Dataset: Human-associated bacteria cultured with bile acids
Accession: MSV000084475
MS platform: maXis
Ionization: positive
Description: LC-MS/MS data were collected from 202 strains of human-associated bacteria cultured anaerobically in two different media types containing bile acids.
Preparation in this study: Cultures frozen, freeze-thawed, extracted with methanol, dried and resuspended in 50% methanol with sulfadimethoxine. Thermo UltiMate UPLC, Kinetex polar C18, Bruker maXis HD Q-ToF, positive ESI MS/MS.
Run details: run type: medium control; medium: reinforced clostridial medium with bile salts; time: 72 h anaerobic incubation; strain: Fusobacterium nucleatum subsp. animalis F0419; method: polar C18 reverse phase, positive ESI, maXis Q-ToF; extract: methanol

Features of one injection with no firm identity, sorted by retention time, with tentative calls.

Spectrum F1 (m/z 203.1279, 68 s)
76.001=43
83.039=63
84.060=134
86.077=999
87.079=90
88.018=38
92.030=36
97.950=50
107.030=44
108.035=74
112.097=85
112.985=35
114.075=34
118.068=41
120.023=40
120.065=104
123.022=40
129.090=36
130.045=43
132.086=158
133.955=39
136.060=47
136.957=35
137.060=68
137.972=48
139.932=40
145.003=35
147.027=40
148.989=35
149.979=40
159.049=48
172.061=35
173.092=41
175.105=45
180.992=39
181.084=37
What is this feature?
Ion formula probably C10H19O4+. Much of the strong signal is not assigned to this ion.

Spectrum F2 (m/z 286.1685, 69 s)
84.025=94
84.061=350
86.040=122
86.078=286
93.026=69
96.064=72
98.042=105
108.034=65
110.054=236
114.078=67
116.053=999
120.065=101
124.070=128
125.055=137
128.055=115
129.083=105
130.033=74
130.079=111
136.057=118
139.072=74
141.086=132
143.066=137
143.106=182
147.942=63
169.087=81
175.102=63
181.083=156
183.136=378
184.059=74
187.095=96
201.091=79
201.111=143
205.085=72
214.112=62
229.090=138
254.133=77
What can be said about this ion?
Unassigned.

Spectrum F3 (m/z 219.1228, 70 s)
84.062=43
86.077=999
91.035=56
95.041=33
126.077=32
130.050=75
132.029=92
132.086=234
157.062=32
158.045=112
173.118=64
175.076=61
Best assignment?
Fragments with one fitting formula: 173.118 C9H17O3+.
